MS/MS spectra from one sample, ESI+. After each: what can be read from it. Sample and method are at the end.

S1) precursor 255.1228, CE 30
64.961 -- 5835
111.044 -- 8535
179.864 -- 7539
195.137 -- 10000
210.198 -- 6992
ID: Ion formula probably C13H19O5+. This scan alone may not settle the call. Much of the strong signal is not assigned to this ion. The spectrum may be mixed. It comes off at 469 s.

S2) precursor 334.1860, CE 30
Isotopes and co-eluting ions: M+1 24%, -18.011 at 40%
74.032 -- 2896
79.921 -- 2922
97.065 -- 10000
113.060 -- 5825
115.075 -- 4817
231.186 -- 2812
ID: Ion formula probably C15H28NO7+. This scan alone may not settle the call. It comes off at 470 s.
Peaks: 97.065 = C6H9O+; 113.060 = C6H9O2+; 115.075 = C6H11O2+

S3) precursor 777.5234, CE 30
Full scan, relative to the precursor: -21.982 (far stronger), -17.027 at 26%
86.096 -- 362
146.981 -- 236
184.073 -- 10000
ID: The ion is C42H76NNaO8P+. The selected precursor is its M+1 isotope peak. It comes off at 470 s.

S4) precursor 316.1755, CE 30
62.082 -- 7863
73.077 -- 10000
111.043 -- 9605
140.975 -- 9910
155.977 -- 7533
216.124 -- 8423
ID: The ion is C15H26NO6+. This scan alone may not settle the call. Much of the strong signal is not assigned to this ion. The spectrum may be mixed. It comes off at 470 s.

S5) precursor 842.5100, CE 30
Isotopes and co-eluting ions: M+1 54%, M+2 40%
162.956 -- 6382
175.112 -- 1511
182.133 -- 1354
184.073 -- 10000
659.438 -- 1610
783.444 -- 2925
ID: Tentatively the lipid PC 38:7 (C46H78NO8P, [M+K]+). This ion alone may not settle the call. It comes off at 470 s.
Peaks: 162.956 = C2H5KO4P+; 175.112 = C12H15O+

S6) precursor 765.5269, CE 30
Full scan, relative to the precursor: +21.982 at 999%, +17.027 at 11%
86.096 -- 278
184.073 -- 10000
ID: Likely formula C43H74NO8P ([M+H]+, ion C43H75NO8P+). The selected precursor is its M+1 isotope peak. It comes off at 470 s.

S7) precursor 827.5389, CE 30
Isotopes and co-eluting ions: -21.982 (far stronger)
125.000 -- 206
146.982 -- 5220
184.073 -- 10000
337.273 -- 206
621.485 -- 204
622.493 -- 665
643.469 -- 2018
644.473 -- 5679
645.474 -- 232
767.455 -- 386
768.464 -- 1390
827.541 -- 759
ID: The ion is C46H78NNaO8P+. The selected precursor is its M+1 isotope peak. It comes off at 471 s.

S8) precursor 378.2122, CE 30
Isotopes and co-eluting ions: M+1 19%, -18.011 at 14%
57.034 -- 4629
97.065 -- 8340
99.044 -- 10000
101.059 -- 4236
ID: Ion formula probably C17H32NO8+. This scan alone may not settle the call. It comes off at 471 s.
Peaks: 57.034 = C3H5O+; 97.065 = C6H9O+; 99.044 = C5H7O2+; 101.059 = C5H9O2+

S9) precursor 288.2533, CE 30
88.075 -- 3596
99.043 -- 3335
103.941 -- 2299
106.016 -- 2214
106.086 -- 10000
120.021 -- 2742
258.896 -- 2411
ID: [M+H]+ of C16H33NO3; a weak lead is Lauryl diethanolamide, CCCCCCCCCCCC(=O)N(CCO)CCO or something close to it. The spectrum may be mixed. It comes off at 471 s.
Peaks: 88.075 = C4H10NO+; 106.086 = C4H12NO2+
Chance of each structure for C16H33NO3 [M+H]+: 56% Lauryl diethanolamide, CCCCCCCCCCCC(=O)N(CCO)CCO; 44% not listed

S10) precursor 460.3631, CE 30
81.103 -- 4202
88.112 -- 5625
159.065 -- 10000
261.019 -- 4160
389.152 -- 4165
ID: Ion formula probably C25H50NO6+. The spectrum may be mixed. It comes off at 472 s.
Peaks: 159.065 = C7H11O4+

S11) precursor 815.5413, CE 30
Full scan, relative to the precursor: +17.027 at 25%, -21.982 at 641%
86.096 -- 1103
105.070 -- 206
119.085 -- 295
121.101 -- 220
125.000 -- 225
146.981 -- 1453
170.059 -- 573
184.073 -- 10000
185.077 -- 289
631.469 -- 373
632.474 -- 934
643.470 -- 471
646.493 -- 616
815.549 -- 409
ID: Likely the lipid PE 42:9 (C47H76NO8P, [M+H]+). The selected precursor is its M+1 isotope peak. It comes off at 472 s.

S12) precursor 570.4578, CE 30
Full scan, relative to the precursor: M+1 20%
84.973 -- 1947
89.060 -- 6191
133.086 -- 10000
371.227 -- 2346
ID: Likely formula C29H60O9 ([M+NH4]+, ion C29H64NO9+). Likely class: Organooxygen compounds. This scan alone may not settle the call. It comes off at 472 s.
Peaks: 89.060 = C4H9O2+; 133.086 = C6H13O3+; 371.227 = C16H35O9+
Chance of each structure for C29H60O9 [M+NH4]+: 29% CCCCCCCCCCCCCOCCOCCOCCOCCOCCOCCOCCOCCO; 4% CC(C)CCCCCCCCCCOCCOCCOCCOCCOCCOCCOCCOCCO; 3% CCCCCCCCCCCCOCC(C)OCCOCCOCCOCCOCCOCCOCCO; 64% not listed

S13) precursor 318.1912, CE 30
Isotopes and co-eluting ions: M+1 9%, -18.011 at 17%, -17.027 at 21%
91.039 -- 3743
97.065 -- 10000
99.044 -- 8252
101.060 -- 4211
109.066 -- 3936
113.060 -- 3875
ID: Likely formula C15H24O6 ([M+NH4]+, ion C15H28NO6+). It comes off at 473 s.
Peaks: 91.039 = C3H7O3+; 97.065 = C6H9O+; 99.044 = C5H7O2+; 101.060 = C5H9O2+; 113.060 = C6H9O2+

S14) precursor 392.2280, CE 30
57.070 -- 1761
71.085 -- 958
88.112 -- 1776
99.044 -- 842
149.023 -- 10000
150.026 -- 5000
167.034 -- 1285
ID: Ion formula probably C18H34NO8+. This spectrum alone may not be enough to confirm it. The spectrum may be mixed. It comes off at 473 s.
Peaks: 57.070 = C4H9+; 71.085 = C5H11+; 99.044 = C5H7O2+; 149.023 = C8H5O3+; 167.034 = C8H7O4+

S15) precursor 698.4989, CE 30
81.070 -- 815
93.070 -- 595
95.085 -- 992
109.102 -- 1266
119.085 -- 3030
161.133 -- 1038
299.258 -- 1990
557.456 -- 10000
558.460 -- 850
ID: Ion formula probably C42H68NO7+. This scan alone may not settle the call. The spectrum may be mixed. It comes off at 473 s.
Peaks: 81.070 = C6H9+; 93.070 = C7H9+; 95.085 = C7H11+; 109.102 = C8H13+; 119.085 = C9H11+; 161.133 = C12H17+; 299.258 = C18H35O3+; 557.456 = C36H61O4+
Chance of each structure for C42H64O7 [M+NH4]+: 21% CCCCCCCCCCCCCCCCCC(=O)OCC(O)C1OC(c2ccc(C)c(C)c2)OC2COC(c3ccc(C)c(C)c3)OC21; 79% not listed

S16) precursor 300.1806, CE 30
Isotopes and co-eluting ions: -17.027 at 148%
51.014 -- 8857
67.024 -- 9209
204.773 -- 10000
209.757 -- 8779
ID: The ion is C15H26NO5+. This ion alone may not settle the call. Much of the strong signal is not assigned to this ion. It comes off at 473 s.

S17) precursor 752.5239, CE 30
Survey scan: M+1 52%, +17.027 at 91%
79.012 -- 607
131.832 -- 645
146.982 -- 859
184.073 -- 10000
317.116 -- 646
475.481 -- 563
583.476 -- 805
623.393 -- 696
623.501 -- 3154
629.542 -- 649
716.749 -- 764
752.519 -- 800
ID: Likely the lipid PC 34:5 (C42H74NO8P, [M+H]+). This scan alone may not settle the call. It comes off at 474 s.
Peaks: 184.073 = C5H15NO4P+; 317.116 = C21H17O3+; 752.519 = C42H75NO8P+ (precursor)

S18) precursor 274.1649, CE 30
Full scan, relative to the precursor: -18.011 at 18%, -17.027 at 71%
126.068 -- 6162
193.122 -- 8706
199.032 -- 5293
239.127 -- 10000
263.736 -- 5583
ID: The ion is C13H24NO5+. This scan alone may not settle the call. It comes off at 474 s.
Peaks: 193.122 = C12H17O2+ (loss of CH7NO3); 239.127 = C13H19O4+ (loss of H2O + NH3)

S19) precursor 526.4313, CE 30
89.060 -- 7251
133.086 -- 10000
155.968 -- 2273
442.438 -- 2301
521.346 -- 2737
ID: Likely formula C27H56O8 ([M+NH4]+, ion C27H60NO8+). This scan alone may not settle the call. It comes off at 475 s.
Chance of each structure for C27H56O8 [M+NH4]+: 21% CCCCCCCCCCCCCOCCOCCOCCOCCOCCOCCOCCO; 5% CCCCCCCCCCCC(C)OCCOCCOCCOCCOCCOCCOCCO (in silico); 74% not listed

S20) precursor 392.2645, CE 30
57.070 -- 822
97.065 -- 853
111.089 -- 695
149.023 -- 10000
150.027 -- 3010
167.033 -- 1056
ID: By mass alone: 97.065 C6H9O+, 57.070 C4H9+. Formula: undetermined. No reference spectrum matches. The spectrum may be mixed. It comes off at 475 s.

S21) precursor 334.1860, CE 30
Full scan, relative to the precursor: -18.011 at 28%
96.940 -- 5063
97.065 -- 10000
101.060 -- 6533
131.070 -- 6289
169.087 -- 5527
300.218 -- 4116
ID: The ion is C15H28NO7+. This scan alone may not settle the call. It comes off at 476 s.
Peaks: 97.065 = C6H9O+; 101.060 = C5H9O2+; 131.070 = C6H11O3+

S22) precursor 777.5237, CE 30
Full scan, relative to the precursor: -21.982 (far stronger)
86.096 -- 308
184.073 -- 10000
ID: Ion formula probably C42H76NNaO8P+. The selected precursor is its M+1 isotope peak. It comes off at 476 s.

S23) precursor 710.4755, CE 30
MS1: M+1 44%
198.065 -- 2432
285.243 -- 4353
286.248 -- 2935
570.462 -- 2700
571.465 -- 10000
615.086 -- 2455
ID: Ion formula probably C39H69NO8P+. It comes off at 476 s.

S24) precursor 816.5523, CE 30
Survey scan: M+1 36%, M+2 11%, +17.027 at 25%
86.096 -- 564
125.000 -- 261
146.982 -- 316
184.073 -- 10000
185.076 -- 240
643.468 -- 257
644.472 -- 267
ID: Ion formula probably C47H79NO8P+. It comes off at 477 s.
Peaks: 86.096 = C5H12N+; 184.073 = C5H15NO4P+

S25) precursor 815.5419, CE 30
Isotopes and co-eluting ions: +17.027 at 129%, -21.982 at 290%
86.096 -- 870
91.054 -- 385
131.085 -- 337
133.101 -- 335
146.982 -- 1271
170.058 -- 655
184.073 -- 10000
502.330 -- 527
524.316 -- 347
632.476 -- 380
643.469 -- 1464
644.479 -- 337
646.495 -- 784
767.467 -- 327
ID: Likely the lipid PE 42:9 (C47H76NO8P, [M+H]+). The selected precursor is its M+1 isotope peak. It comes off at 477 s.

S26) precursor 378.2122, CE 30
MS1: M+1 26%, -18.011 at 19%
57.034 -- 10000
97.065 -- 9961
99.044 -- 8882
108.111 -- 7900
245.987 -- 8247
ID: Likely formula C17H28O8 ([M+NH4]+, ion C17H32NO8+). This scan alone may not settle the call. It comes off at 477 s.
Peaks: 57.034 = C3H5O+; 97.065 = C6H9O+; 99.044 = C5H7O2+
Chance of each structure for C17H28O8 [M+NH4]+: 34% C(OCC(COCC1CO1)(COCC1CO1)COCC1CO1)C1CO1; 5% CCC(=O)OCC(COC(=O)CC)(COC(=O)CC)COC(=O)CC; 61% not listed

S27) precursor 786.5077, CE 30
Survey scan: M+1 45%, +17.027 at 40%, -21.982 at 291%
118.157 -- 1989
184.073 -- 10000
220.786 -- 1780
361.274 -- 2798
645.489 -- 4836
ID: The ion is C45H73NO8P+. This scan alone may not settle the call. It comes off at 477 s.

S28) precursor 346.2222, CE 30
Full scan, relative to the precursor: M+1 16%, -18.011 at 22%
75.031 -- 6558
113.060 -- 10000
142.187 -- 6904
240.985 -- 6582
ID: Ion formula probably C17H32NO6+. This scan alone may not settle the call. It comes off at 477 s.
Peaks: 113.060 = C6H9O2+

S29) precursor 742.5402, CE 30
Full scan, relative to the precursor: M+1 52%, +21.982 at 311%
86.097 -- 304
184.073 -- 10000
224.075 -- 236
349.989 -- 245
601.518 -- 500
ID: Ion formula probably C41H77NO8P+. This scan alone may not settle the call. It comes off at 478 s.
Peaks: 184.073 = C5H15NO4P+; 601.518 = C39H69O4+

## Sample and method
Organism: Caenorhabditis elegans
Mass spectrometer: Thermo Orbitrap ID-X Tribrid
This injection: method: positive mode lipidomics, C18; time: day 1 adult; medium: NGM plates with OP50, 51 mM NaCl; material: whole worms (day 1 adults); genotype: wild type; sample source: C.Elegans tissue
Title: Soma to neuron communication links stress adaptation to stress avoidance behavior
